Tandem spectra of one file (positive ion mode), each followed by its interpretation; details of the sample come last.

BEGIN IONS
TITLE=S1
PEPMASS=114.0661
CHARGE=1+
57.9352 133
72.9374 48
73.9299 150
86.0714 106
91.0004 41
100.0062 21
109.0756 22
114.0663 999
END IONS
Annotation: Best ion formula, uncertain: C4H8N3O+. RT 586 s.

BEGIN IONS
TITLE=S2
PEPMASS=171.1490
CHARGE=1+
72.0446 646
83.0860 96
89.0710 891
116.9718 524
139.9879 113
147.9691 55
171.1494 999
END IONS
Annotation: [M+H]+ of C9H18N2O; best candidate, uncertain: 3-Cyclohexyl-1,1-dimethylurea, CN(C)C(=O)NC1CCCCC1. RT 586 s.
Structure candidates for C9H18N2O [M+H]+, most likely first: 3-Cyclohexyl-1,1-dimethylurea, CN(C)C(=O)NC1CCCCC1, p=57%; other, p=43%
Fragment ions: 72.0446 = C3H6NO+ (loss of C6H13N); 83.0860 = C6H11+ (loss of C3H8N2O); 89.0710 = C3H9N2O+ (loss of C6H10); 171.1494 = C9H19N2O+ precursor

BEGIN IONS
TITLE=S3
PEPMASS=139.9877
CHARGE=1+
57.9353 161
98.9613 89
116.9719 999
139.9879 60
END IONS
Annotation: Likely inorganic or metal-containing ion. RT 637 s.

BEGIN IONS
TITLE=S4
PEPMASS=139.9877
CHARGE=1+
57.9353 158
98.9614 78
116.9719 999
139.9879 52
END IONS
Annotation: Likely inorganic or metal-containing ion. RT 607 s.

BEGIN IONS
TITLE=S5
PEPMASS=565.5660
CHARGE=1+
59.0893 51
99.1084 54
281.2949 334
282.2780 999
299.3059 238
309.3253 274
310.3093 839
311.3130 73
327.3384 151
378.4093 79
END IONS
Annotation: Composition C36H73N2O2+; not identified further. RT 614 s.

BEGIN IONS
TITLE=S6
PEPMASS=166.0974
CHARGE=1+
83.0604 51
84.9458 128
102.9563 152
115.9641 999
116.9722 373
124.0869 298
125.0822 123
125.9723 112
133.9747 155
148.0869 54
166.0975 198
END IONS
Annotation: Best ion formula, uncertain: C8H12N3O+. This scan alone may not settle the call. Some main peaks are unassigned, so the spectrum may be mixed. RT 641 s.

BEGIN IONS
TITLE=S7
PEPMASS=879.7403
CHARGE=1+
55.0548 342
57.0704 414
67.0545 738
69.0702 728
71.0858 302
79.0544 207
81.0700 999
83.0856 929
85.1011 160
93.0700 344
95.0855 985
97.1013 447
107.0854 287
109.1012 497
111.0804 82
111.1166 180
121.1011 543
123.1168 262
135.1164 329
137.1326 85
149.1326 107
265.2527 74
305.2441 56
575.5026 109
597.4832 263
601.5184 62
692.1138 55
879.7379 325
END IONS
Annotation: C55H100NaO6+; most likely C55H100O6 as [M+Na]+. No structure assigned. RT 627 s.
Fragment ions: 55.0548 = C4H7+; 57.0704 = C4H9+; 67.0545 = C5H7+; 69.0702 = C5H9+; 71.0858 = C5H11+; 79.0544 = C6H7+; 81.0700 = C6H9+; 83.0856 = C6H11+; 85.1011 = C6H13+; 93.0700 = C7H9+; 95.0855 = C7H11+; 97.1013 = C7H13+; 107.0854 = C8H11+; 109.1012 = C8H13+; 111.0804 = C7H11O+; 111.1166 = C8H15+; 121.1011 = C9H13+; 123.1168 = C9H15+; 135.1164 = C10H15+; 137.1326 = C10H17+; 149.1326 = C11H17+; 265.2527 = C18H33O+; 305.2441 = C18H34NaO2+; 597.4832 = C37H66NaO4+; 879.7379 = C55H100NaO6+ precursor

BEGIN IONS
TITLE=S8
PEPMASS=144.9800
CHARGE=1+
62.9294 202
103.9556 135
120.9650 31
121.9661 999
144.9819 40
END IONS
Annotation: Likely inorganic or metal-containing ion. This scan alone may not settle the call. RT 637 s.

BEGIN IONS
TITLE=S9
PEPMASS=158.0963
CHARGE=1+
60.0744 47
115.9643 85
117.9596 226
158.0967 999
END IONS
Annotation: Likely inorganic or metal-containing ion. This scan alone may not settle the call. RT 622 s.

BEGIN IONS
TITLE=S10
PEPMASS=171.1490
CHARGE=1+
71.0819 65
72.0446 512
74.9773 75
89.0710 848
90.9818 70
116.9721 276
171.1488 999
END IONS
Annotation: [M+H]+ of C9H18N2O; best candidate, uncertain: 3-Cyclohexyl-1,1-dimethylurea, CN(C)C(=O)NC1CCCCC1. RT 617 s.
Structure candidates for C9H18N2O [M+H]+, most likely first: 3-Cyclohexyl-1,1-dimethylurea, CN(C)C(=O)NC1CCCCC1, p=56%; other, p=44%
Fragment ions: 72.0446 = C3H6NO+ (loss of C6H13N); 89.0710 = C3H9N2O+ (loss of C6H10); 171.1488 = C9H19N2O+ precursor

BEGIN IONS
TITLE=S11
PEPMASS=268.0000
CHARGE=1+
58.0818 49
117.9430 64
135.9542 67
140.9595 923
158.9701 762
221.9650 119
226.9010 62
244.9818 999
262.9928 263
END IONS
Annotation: Likely inorganic or metal-containing ion. RT 599 s.

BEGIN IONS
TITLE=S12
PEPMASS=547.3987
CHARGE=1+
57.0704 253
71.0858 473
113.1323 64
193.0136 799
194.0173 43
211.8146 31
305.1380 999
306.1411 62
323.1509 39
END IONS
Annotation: C33H55O6+; most likely C33H54O6 as [M+H]+. No structure assigned. Likely class: Benzene and substituted derivatives. RT 608 s.
Structure candidates for C33H54O6 [M+H]+, most likely first: Tris(2-ethylhexyl)trimellitate, CCCCC(CC)COC(=O)c1ccc(C(=O)OCC(CC)CCCC)c(C(=O)OCC(CC)CCCC)c1, p=30%; tris(6-methylheptyl) benzene-1,2,4-tricarboxylate, CC(C)CCCCCOC(=O)c1ccc(C(=O)OCCCCCC(C)C)c(C(=O)OCCCCCC(C)C)c1, p=12%; trioctyl benzene-1,2,4-tricarboxylate, CCCCCCCCOC(=O)c1ccc(C(=O)OCCCCCCCC)c(C(=O)OCCCCCCCC)c1, p=11%; tris(2-ethylhexyl) benzene-1,2,3-tricarboxylate, CCCCC(CC)COC(=O)c1cccc(C(=O)OCC(CC)CCCC)c1C(=O)OCC(CC)CCCC, p=4%; tris(6-methylheptyl) benzene-1,2,3-tricarboxylate, CC(C)CCCCCOC(=O)c1cccc(C(=O)OCCCCCC(C)C)c1C(=O)OCCCCCC(C)C, p=4%; other, p=39%
Fragment ions: 57.0704 = C4H9+; 71.0858 = C5H11+; 113.1323 = C8H17+; 193.0136 = C9H5O5+; 305.1380 = C17H21O5+

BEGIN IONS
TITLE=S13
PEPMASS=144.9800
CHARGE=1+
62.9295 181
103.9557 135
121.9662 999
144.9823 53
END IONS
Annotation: Likely inorganic or metal-containing ion. This scan alone may not settle the call. RT 607 s.

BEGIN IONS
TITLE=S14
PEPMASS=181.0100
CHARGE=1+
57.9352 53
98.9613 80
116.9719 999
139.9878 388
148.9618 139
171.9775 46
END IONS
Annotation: Likely inorganic or metal-containing ion. RT 640 s.

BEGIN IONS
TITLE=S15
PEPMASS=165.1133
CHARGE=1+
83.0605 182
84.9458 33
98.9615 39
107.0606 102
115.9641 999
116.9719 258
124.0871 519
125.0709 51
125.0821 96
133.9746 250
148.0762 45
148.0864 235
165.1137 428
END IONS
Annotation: Best ion formula, uncertain: C8H13N4+. RT 648 s.

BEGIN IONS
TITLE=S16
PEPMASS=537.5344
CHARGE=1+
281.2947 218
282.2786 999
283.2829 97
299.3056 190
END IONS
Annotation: [M+H]+ of C34H68N2O2; a weak lead is N-[2-(hexadecanoylamino)ethyl]hexadecanamide, CCCCCCCCCCCCCCCC(=O)NCCNC(=O)CCCCCCCCCCCCCCC or something close to it. RT 587 s.
Structure candidates for C34H68N2O2 [M+H]+, most likely first: N-[2-(hexadecanoylamino)ethyl]hexadecanamide, CCCCCCCCCCCCCCCC(=O)NCCNC(=O)CCCCCCCCCCCCCCC, p=68%; other, p=32%
Fragment ions: 281.2947 = C18H37N2+; 282.2786 = C18H36NO+; 299.3056 = C18H39N2O+

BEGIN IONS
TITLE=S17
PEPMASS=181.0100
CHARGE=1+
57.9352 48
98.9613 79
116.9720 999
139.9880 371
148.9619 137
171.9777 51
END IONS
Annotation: Likely inorganic or metal-containing ion. RT 610 s.

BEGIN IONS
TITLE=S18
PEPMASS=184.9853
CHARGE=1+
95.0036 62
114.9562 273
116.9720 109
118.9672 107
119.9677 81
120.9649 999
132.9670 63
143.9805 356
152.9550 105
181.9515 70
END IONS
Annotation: Likely inorganic or metal-containing ion. RT 628 s.

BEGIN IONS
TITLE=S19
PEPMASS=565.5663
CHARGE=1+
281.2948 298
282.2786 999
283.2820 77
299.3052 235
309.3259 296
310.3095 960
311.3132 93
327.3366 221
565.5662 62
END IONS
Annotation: Likely N-[2-(hexadecanoylamino)ethyl]octadecanamide, CCCCCCCCCCCCCCCCCC(=O)NCCNC(=O)CCCCCCCCCCCCCCC or a close isomer (C36H72N2O2, [M+H]+). Likely class: Fatty Acyls. RT 584 s.
Structure candidates for C36H72N2O2 [M+H]+, most likely first: N-[2-(hexadecanoylamino)ethyl]octadecanamide, CCCCCCCCCCCCCCCCCC(=O)NCCNC(=O)CCCCCCCCCCCCCCC, p=73%; other, p=27%
Fragment ions: 281.2948 = C18H37N2+; 282.2786 = C18H36NO+; 299.3052 = C18H39N2O+; 309.3259 = C20H41N2+; 310.3095 = C20H40NO+; 327.3366 = C20H43N2O+; 565.5662 = C36H73N2O2+ precursor

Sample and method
Sample origin: Mus musculus
Instrument: Q Exactive
Preparation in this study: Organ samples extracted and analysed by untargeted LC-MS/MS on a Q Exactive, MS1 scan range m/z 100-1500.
Sex: female
Material: brain
Title: ABX 3D Mouse Plates 22-28
Tags: 3DMouse
